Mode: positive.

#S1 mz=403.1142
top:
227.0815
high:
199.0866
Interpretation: Ion C19H19N2O8+, likely [M+H]+ of C19H18N2O8; structure open. This scan alone may not settle the call. CE 40.
Peak formulas, by exact mass: 199.0866 C12H11N2O+; 227.0815 C13H11N2O2+
Chance of each structure for C19H18N2O8 [M+H]+: 0.12 Cc1nc(C(=O)OC2OC(C(=O)O)C(O)C(O)C2O)cc2c1[nH]c1ccccc12 (in silico); 0.88 not listed

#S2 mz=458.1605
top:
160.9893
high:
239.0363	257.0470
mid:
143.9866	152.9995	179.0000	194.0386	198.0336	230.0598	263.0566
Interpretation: Candidate ion formulas, none certain: C19H28N3O8S+ 0.11. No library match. CE 50.

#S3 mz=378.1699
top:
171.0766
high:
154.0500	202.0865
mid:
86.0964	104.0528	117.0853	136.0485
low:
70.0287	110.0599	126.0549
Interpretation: Tentatively Asp-Leu-Met, CSCCC(NC(=O)C(CC(C)C)NC(=O)C(N)CC(=O)O)C(=O)O or a related isomer (C15H27N3O6S, [M+H]+). Likely class: Polypeptides. CE 40.
Peak formulas, by exact mass: 70.0287 C3H4NO+; 86.0964 C5H12N+; 104.0528 C4H10NS+; 110.0599 C6H8NO+; 126.0549 C6H8NO2+; 154.0500 C7H8NO3+; 171.0766 C7H11N2O3+; 202.0865 C12H12NO2+

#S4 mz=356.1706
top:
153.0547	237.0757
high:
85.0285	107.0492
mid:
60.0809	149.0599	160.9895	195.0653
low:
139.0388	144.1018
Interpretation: Ion C17H26NO7+, likely [M+H]+ of C17H25NO7; structure open. CE 40.
Peak formulas, by exact mass: 60.0809 C3H10N+; 85.0285 C4H5O2+; 107.0492 C7H7O+; 139.0388 C7H7O3+; 144.1018 C7H14NO2+; 149.0599 C9H9O2+; 153.0547 C8H9O3+; 195.0653 C10H11O4+; 237.0757 C12H13O5+

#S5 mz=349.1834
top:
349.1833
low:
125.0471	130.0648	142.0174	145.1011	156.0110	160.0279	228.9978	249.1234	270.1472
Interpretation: The ion is C14H30NaO8+. Another ion of the same compound would help confirm this. CE 40.

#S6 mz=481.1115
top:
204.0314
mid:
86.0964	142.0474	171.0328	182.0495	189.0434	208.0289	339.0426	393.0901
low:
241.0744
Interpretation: Tentatively CSc1nc(NC(=O)NC(C(=O)O)C(C)O)c2ncn(C3OC(CO)C(O)C3O)c2n1 or a related isomer (C16H22N6O8S, [M+Na]+). Likely class: Purine nucleosides. This scan alone may not settle the call. CE 50.
Peak formulas, by exact mass: 86.0964 C5H12N+; 142.0474 C4H9NNaO3+; 182.0495 C6H8N5S+; 393.0901 C13H16N5NaO8+•
Chance of each structure for C16H22N6O8S [M+Na]+: 0.36 CSc1nc(NC(=O)NC(C(=O)O)C(C)O)c2ncn(C3OC(CO)C(O)C3O)c2n1; 0.64 not listed

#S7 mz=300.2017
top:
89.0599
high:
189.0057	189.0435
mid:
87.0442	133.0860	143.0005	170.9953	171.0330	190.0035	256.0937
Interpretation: The ion is C12H30NO7+. This scan alone may not settle the call. Much of the strong signal is not assigned to this ion. CE 40.

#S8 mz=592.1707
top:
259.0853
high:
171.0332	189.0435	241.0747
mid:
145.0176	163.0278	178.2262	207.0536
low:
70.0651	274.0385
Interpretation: By mass alone: 70.0651 C4H8N+. No formula scored well. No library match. CE 50.

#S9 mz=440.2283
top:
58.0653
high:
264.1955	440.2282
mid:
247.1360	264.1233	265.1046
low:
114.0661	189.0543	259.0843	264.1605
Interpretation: Ion C22H34NO8+, likely [M+H]+ of C22H33NO8; structure open. CE 30.
Peak formulas, by exact mass: 58.0653 C3H8N+; 189.0543 C11H9O3+; 264.1233 C14H18NO4+; 264.1605 C15H22NO3+; 264.1955 C16H26NO2+; 440.2282 C22H34NO8+ (precursor)
Chance of each structure for C22H33NO8 [M+H]+: 0.50 CN(C)CC(c1ccc(OC2OC(C(=O)O)C(O)C(O)C2O)cc1)C1(O)CCCCC1; 0.50 not listed

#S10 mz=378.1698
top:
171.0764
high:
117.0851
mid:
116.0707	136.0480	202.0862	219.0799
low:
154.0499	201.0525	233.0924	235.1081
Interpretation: Tentatively Asp-Leu-Met, CSCCC(NC(=O)C(CC(C)C)NC(=O)C(N)CC(=O)O)C(=O)O or a related isomer (C15H27N3O6S, [M+H]+). This scan alone may not settle the call. CE 30.
Peak formulas, by exact mass: 116.0707 C5H10NO2+; 154.0499 C7H8NO3+; 171.0764 C7H11N2O3+; 202.0862 C12H12NO2+; 219.0799 C8H15N2O3S+; 233.0924 C12H13N2O3+; 235.1081 C12H15N2O3+

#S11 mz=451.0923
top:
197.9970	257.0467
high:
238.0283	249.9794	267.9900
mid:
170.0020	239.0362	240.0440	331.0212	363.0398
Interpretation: Candidate ion formulas, none certain: C18H19N4O8S+ 0.62. Top candidate: [M+H]+ of C18H18N4O8S. Assuming C18H19N4O8S+: peaks explained: 363.0398 C14H11N4O6S+, 197.9970 C6H4N3O3S+, 170.0020 C5H4N3O2S+. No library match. CE 30.

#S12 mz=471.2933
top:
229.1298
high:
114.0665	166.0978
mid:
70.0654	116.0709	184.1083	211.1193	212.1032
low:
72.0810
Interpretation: By mass alone: 166.0978 C8H12N3O+, 116.0709 C5H10NO2+, 114.0665 C4H8N3O+, 72.0810 C4H10N+, 70.0654 C4H8N+. Possible markers: 70.0654 (proline immonium). Candidate ion formulas, none certain: C21H39N6O6+ 0.40. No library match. CE 40.

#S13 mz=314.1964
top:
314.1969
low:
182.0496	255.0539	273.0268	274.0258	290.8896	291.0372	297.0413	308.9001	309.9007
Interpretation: Best ion formula, uncertain: C16H28NO5+. This scan alone may not settle the call. CE 10.

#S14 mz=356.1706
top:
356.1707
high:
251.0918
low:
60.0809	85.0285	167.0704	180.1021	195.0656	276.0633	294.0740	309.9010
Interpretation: Best ion formula, uncertain: C17H26NO7+. CE 20.
Peak formulas, by exact mass: 60.0809 C3H10N+; 85.0285 C4H5O2+; 167.0704 C9H11O3+; 180.1021 C10H14NO2+; 195.0656 C10H11O4+; 251.0918 C13H15O5+; 356.1707 C17H26NO7+ (precursor)

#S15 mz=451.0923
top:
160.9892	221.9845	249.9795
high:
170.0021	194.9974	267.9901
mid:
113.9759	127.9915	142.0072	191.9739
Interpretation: Candidate ion formulas, none certain: C18H19N4O8S+ 0.50. Top candidate: [M+H]+ of C18H18N4O8S. Assuming C18H19N4O8S+: main product ions: 170.0021 C5H4N3O2S+, 142.0072 C4H4N3OS+, 127.9915 C3H2N3OS+. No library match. CE 50.

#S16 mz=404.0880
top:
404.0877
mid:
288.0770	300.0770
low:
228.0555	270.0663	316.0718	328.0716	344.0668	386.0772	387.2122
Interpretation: Losses from the precursor: H2O to 386.0772, C2H4O2 to 344.0668, C6H8O6 to 228.0555. Candidate ion formulas, none certain: C21H14N3O6+ 0.70. Top candidate: [M+H]+ of C21H13N3O6. Assuming C21H14N3O6+: fragments: 386.0772 C21H12N3O5+, 344.0668 C19H10N3O4+, 328.0716 C19H10N3O3+, 316.0718 C18H10N3O3+, 300.0770 C18H10N3O2+, 288.0770 C17H10N3O2+. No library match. CE 15.

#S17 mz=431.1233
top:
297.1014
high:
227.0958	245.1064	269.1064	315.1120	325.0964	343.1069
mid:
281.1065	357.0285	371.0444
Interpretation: Reads as metal adduct ion. CE 30.

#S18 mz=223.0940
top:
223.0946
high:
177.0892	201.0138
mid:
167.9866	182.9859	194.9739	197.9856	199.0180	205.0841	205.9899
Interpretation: Ion C10H16NaO4+, likely [M+Na]+ of C10H16O4; structure open. CE 25.

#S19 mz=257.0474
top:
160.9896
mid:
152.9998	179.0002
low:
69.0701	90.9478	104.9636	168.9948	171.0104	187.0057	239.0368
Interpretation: Likely iron adduct ion: FeC10H17O4+. CE 30.

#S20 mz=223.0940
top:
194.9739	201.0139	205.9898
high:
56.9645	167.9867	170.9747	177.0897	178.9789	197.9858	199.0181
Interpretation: Best ion formula, uncertain: C10H16NaO4+. This scan alone may not settle the call. Much of the strong signal is not assigned to this ion. CE 30.

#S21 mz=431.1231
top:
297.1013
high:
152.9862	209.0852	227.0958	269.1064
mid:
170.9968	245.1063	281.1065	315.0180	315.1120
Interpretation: Reads as metal adduct ion. CE 40.

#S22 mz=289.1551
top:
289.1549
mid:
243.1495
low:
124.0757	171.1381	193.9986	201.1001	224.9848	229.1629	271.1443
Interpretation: Ion C16H21N2O3+, likely [M+H]+ of C16H20N2O3; structure open. CE 30.
Peak formulas, by exact mass: 124.0757 C7H10NO+; 243.1495 C15H19N2O+ loss of CH2O2; 271.1443 C16H19N2O2+ loss of H2O; 289.1549 C16H21N2O3+ (precursor)

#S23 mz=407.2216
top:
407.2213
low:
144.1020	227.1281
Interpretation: Ion C18H35N2O6S+, likely [M+H]+ of C18H34N2O6S; structure open. This scan alone may not settle the call. CE 15.
Peak formulas, by exact mass: 144.1020 C7H14NO2+; 227.1281 C12H19O4+; 407.2213 C18H35N2O6S+ (precursor)
Chance of each structure for C18H34N2O6S [M+H]+: 0.15 CCCCCC(CC(=O)OC(CC(=O)[O-])C[N+](C)(C)C)SCC(N)C(=O)O (in silico); 0.85 not listed

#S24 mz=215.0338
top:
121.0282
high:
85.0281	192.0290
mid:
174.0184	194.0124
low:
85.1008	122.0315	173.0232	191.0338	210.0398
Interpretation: Likely calcium adduct ion: CaC6H11N2O4+. CE 10.

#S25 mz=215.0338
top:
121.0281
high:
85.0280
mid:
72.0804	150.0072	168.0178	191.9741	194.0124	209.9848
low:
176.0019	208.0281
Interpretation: Likely calcium adduct ion: CaC6H11N2O4+. CE 25.

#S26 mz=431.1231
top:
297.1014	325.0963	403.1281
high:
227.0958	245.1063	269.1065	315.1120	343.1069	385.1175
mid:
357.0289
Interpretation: Reads as metal adduct ion. This scan alone may not settle the call. CE 25.

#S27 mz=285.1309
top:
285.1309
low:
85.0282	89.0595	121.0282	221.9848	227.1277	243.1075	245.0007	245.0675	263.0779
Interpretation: By mass alone: 89.0595 C4H9O2+, 85.0282 C4H5O2+. Possible markers: 89.0595 (polyethylene glycol unit). No formula scored well. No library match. CE 25.

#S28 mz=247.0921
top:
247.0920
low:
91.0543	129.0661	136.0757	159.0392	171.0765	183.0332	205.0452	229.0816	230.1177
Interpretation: Losses from the precursor: H2O to 229.0816, C3H6 to 205.0452. By mass alone: 171.0765 C7H11N2O3+, 129.0661 C5H9N2O2+. No formula scored well. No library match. CE 15.

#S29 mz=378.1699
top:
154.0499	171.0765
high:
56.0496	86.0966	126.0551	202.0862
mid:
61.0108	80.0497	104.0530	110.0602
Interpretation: Tentatively Asp-Leu-Met, CSCCC(NC(=O)C(CC(C)C)NC(=O)C(N)CC(=O)O)C(=O)O or a related isomer (C15H27N3O6S, [M+H]+). Likely class: Polypeptides. CE 50.
Peak formulas, by exact mass: 56.0496 C3H6N+; 61.0108 C2H5S+; 80.0497 C5H6N+; 86.0966 C5H12N+; 104.0530 C4H10NS+; 110.0602 C6H8NO+; 126.0551 C6H8NO2+; 154.0499 C7H8NO3+; 171.0765 C7H11N2O3+; 202.0862 C12H12NO2+

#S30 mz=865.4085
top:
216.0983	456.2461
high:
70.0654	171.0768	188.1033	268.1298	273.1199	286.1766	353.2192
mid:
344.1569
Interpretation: By mass alone: 171.0768 C7H11N2O3+, 70.0654 C4H8N+. Possible markers: 70.0654 (proline immonium). No formula scored well. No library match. CE 30.

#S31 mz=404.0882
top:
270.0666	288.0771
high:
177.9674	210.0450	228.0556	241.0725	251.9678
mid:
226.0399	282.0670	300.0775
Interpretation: Losses from the precursor: C6H8O6 to 228.0556. No formula scored well. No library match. CE 30.

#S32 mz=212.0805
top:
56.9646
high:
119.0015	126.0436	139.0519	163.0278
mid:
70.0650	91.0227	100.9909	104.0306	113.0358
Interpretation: By mass alone: 70.0650 C4H8N+. Possible markers: 70.0650 (proline immonium). No formula scored well. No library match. CE 50.

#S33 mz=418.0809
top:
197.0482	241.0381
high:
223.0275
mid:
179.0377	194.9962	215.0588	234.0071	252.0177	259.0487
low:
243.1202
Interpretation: Candidate ion formulas, none certain: C19H17ClN3O6+ 0.14. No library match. CE 30.

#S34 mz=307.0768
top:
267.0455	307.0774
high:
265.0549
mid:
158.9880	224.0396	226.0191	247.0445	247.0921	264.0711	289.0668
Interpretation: Losses from the precursor: H2O to 289.0668, HNCO to 264.0711. No formula scored well. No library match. CE 20.

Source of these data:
Source given for the study: Homo sapiens
Project: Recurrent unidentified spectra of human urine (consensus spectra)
